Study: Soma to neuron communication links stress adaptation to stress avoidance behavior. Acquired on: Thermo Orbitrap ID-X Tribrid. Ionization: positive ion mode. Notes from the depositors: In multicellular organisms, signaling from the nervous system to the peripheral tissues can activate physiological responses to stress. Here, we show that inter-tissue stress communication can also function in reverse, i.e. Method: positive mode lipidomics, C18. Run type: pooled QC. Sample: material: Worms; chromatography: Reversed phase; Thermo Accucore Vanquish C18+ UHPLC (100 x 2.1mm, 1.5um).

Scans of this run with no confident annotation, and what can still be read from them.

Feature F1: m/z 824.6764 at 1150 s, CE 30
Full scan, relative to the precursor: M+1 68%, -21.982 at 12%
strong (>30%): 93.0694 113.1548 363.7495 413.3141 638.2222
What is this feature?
Tentative composition C52H90NO6+. Much of the strong signal is not assigned to this ion.

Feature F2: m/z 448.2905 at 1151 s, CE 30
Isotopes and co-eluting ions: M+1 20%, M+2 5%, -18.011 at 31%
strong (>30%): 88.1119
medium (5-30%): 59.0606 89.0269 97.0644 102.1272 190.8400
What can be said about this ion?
Small ions: 102.1272 C6H16N+, 97.0644 C6H9O+, 88.1119 C5H14N+, 59.0606 C2H7N2+. Formula: undetermined. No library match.

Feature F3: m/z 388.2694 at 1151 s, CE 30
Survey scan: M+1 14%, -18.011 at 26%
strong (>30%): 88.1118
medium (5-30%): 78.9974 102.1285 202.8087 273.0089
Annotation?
Tentative composition C20H38NO6+. This scan alone may not settle the call. Estimated probability 0.79.
Peaks: 88.1118: C5H14N+ | 102.1285: C6H16N+

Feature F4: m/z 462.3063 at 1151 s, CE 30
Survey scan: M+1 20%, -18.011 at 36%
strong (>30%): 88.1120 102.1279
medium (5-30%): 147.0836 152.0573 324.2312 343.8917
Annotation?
Small ions: 102.1279 C6H16N+, 88.1120 C5H14N+. Formula: undetermined. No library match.

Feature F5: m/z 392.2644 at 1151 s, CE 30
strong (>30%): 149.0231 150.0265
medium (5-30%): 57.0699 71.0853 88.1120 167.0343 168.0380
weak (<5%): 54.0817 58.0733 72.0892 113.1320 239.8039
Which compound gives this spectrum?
Tentative composition C19H38NO7+. This ion alone may not settle the call. Estimated probability 0.71. The spectrum may be mixed.
Peaks: 57.0699: C4H9+ | 71.0853: C5H11+ | 88.1120: C5H14N+ | 149.0231: C8H5O3+ | 167.0343: C8H7O4+

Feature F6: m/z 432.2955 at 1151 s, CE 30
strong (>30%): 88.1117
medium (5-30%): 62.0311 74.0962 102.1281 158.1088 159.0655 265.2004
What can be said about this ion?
Tentative composition C22H42NO7+. Estimated probability 0.72. The spectrum may be mixed.
Peaks: 74.0962: C4H12N+ | 88.1117: C5H14N+ | 102.1281: C6H16N+ | 158.1088: C12H14+• | 159.0655: C7H11O4+ | 265.2004: C13H29O5+
Chance of each structure for C22H38O7 [M+NH4]+: Ascorbyl palmitate, CCCCCCCCCCCCCCCC(=O)OCC(O)C1OC(=O)C(O)=C1O: 0.14 | other: 0.86

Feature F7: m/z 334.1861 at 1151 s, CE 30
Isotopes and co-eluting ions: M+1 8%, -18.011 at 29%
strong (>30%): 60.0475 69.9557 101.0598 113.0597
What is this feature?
Composition C15H28NO7+; not identified further. This scan alone may not settle the call. Estimated probability 0.90.
Peaks: 101.0598: C5H9O2+ | 113.0597: C6H9O2+

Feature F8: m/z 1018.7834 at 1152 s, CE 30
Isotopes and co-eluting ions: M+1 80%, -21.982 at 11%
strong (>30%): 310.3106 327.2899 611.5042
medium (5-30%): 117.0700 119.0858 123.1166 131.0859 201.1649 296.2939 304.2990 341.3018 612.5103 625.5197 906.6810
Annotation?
Likely formula C60H108NO9P ([M+H]+, ion C60H109NO9P+). Class: Glycerophospholipids. Estimated probability 0.96.
Peaks: 117.0700: C9H9+ | 119.0858: C9H11+ | 123.1166: C9H15+ | 131.0859: C10H11+ | 296.2939: C19H38NO+ | 304.2990: C21H38N+ | 310.3106: C20H40NO+ | 625.5197: C41H69O4+
Chance of each structure for C60H108NO9P [M+H]+: CCC=CCC=CCC=CCC=CCC=CCCCC(=O)OC(COC(=O)CCCCCCCCCCCCCCCC)COP(=O)(O)OCCNC(=O)CCCCCCCCCCCCCCCCC: 0.27 | CCC=CCC=CCC=CCC=CCC=CCCCC(=O)OCC(COP(=O)(O)OCCNC(=O)CCCCCCCCCCCCCCCCC)OC(=O)CCCCCCCCCCCCCCCC: 0.22 | other: 0.51

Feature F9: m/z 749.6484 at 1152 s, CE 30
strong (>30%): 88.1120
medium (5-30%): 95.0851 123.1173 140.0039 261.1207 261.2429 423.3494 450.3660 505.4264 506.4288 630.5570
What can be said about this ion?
Composition C46H86NO6+; not identified further. Class: Glycerolipids. The selected precursor is its M+1 isotope peak. Estimated probability 0.93.

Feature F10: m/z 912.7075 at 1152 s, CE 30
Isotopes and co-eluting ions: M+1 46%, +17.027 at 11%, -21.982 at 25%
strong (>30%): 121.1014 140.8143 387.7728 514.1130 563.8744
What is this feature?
Composition C59H94NO6+; not identified further. This scan alone may not settle the call. Much of the strong signal is not assigned to this ion.

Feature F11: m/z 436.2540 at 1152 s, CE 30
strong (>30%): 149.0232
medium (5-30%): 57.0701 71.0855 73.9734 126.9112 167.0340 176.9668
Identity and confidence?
Small ions: 71.0855 C5H11+, 57.0701 C4H9+. Formula: undetermined. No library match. The spectrum may be mixed.

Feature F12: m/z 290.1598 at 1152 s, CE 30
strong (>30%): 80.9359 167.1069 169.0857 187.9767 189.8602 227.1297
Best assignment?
Tentative composition C13H24NO6+. The spectrum may be mixed.

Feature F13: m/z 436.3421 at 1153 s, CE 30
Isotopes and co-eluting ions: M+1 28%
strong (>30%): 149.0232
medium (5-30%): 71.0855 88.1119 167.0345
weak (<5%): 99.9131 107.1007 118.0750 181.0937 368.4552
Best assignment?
Likely formula C26H42O4 ([M+NH4]+, ion C26H46NO4+). Class: Benzene and substituted derivatives. Estimated probability 0.92.
Peaks: 71.0855: C5H11+ | 149.0232: C8H5O3+ | 167.0345: C8H7O4+
Chance of each structure for C26H42O4 [M+NH4]+: Dinonyl phthalate, CCCCCCCCCOC(=O)c1ccccc1C(=O)OCCCCCCCCC: 0.11 | Octyl decyl phthalate, CCCCCCCCCCOC(=O)c1ccccc1C(=O)OCCCCCCCC: 0.05 | 1-O-heptyl 2-O-undecyl benzene-1,2-dicarboxylate, CCCCCCCCCCCOC(=O)c1ccccc1C(=O)OCCCCCCC: 0.04 | bis(2-ethylheptyl) benzene-1,2-dicarboxylate, CCCCCC(CC)COC(=O)c1ccccc1C(=O)OCC(CC)CCCCC: 0.03 | other: 0.77

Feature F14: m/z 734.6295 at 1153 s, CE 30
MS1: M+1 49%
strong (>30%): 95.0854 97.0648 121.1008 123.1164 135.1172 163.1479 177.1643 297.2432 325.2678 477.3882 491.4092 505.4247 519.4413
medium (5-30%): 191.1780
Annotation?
Composition C45H84NO6+; not identified further. Class: Glycerolipids. Estimated probability 1.00.
Peaks: 95.0854: C7H11+ | 97.0648: C6H9O+ | 121.1008: C9H13+ | 123.1164: C9H15+ | 135.1172: C10H15+ | 163.1479: C12H19+ | 177.1643: C13H21+ | 491.4092: C31H55O4+ | 505.4247: C32H57O4+ | 519.4413: C33H59O4+

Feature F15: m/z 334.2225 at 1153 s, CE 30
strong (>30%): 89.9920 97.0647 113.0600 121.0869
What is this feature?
Tentative composition C16H32NO6+. This scan alone may not settle the call. Estimated probability 0.89. The spectrum may be mixed.
Peaks: 97.0647: C6H9O+ | 113.0600: C6H9O2+

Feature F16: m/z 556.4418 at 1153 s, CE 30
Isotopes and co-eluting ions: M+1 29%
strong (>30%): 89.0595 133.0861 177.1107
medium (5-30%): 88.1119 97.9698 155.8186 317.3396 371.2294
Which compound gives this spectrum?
Likely Octaethylene glycol monododecyl ether, CCCCCCCCCCCCOCCOCCOCCOCCOCCOCCOCCOCCO or a close isomer (C28H58O9, [M+NH4]+). Class: Organooxygen compounds. Estimated probability 0.73.
Peaks: 89.0595: C4H9O2+ | 133.0861: C6H13O3+
Chance of each structure for C28H58O9 [M+NH4]+: Octaethylene glycol monododecyl ether, CCCCCCCCCCCCOCCOCCOCCOCCOCCOCCOCCOCCO: 0.73 | other: 0.27

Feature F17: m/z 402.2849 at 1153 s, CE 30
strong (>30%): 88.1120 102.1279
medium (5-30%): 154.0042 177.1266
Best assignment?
Tentative composition C21H40NO6+. This scan alone may not settle the call. Estimated probability 0.88. The spectrum may be mixed.
Peaks: 88.1120: C5H14N+ | 102.1279: C6H16N+ | 177.1266: C12H17O+

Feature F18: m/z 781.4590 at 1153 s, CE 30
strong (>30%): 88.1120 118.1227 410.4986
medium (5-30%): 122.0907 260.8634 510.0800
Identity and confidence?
Small ions: 118.1227 C6H16NO+, 88.1120 C5H14N+. Formula: undetermined. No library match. The spectrum may be mixed.

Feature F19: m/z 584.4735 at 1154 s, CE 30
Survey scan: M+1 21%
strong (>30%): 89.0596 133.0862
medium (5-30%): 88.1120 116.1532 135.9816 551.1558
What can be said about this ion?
Tentative composition C30H66NO9+. Estimated probability 0.69.
Peaks: 89.0596: C4H9O2+ | 133.0862: C6H13O3+

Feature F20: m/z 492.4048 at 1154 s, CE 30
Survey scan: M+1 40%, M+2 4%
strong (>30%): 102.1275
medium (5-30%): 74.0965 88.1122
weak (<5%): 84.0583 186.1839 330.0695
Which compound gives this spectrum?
Tentative composition C30H54NO4+. Estimated probability 0.80.

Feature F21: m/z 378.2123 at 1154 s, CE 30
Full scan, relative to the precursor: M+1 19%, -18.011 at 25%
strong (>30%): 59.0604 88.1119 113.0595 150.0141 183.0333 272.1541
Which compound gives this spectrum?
Composition C17H32NO8+; not identified further. This scan alone may not settle the call.

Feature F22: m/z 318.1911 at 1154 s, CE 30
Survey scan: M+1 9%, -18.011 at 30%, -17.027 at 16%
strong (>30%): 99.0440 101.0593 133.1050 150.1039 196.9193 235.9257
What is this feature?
Tentative composition C15H28NO6+. This scan alone may not settle the call. Estimated probability 0.90.
Peaks: 99.0440: C5H7O2+ | 101.0593: C5H9O2+ | 150.1039: C10H14O+•

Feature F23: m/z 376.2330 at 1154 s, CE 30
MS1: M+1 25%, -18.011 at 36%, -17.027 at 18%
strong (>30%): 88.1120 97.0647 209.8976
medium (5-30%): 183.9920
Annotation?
Tentative composition C18H34NO7+. This scan alone may not settle the call. Estimated probability 0.85.
Peaks: 88.1120: C5H14N+ | 97.0647: C6H9O+

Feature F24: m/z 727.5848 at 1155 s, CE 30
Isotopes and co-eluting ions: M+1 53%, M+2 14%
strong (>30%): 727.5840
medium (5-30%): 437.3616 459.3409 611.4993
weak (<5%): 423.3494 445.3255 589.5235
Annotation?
Composition C44H80NaO6+; not identified further. This ion alone may not settle the call.

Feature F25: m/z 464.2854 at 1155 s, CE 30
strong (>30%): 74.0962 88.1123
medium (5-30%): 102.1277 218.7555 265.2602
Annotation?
Tentative composition C22H42NO9+. This ion alone may not settle the call. Estimated probability 0.66. The spectrum may be mixed.
Peaks: 74.0962: C4H12N+ | 88.1123: C5H14N+ | 102.1277: C6H16N+

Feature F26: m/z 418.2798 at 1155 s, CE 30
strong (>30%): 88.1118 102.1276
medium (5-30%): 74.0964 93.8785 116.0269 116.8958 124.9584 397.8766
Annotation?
Tentative composition C21H40NO7+. This scan alone may not settle the call. Estimated probability 0.83. The spectrum may be mixed.
Peaks: 74.0964: C4H12N+ | 88.1118: C5H14N+ | 102.1276: C6H16N+

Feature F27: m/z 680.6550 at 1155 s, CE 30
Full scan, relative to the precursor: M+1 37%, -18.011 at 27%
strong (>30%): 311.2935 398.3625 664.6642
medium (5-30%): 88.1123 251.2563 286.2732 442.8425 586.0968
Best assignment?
Tentative composition C43H86NO4+. Estimated probability 0.71.
Peaks: 88.1123: C5H14N+ | 286.2732: C17H36NO2+ | 311.2935: C20H39O2+ | 398.3625: C24H48NO3+
Chance of each structure for C43H86NO4 [M]+: ethyl-methyl-bis(2-octadecanoyloxyethyl)azanium, CCCCCCCCCCCCCCCCCC(=O)OCC[N+](C)(CC)CCOC(=O)CCCCCCCCCCCCCCCCC: 0.15 | other: 0.85

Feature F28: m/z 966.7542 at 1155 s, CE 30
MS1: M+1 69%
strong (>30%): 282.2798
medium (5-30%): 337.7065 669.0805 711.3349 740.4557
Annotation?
Composition C63H100NO6+; not identified further. This scan alone may not settle the call. Much of the strong signal is not assigned to this ion.

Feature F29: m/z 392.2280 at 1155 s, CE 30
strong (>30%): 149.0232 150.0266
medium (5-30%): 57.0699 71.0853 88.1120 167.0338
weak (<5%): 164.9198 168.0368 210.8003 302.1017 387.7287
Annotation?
Tentative composition C18H34NO8+. This ion alone may not settle the call. Estimated probability 0.66. The spectrum may be mixed.
Peaks: 57.0699: C4H9+ | 71.0853: C5H11+ | 88.1120: C5H14N+ | 149.0232: C8H5O3+ | 167.0338: C8H7O4+
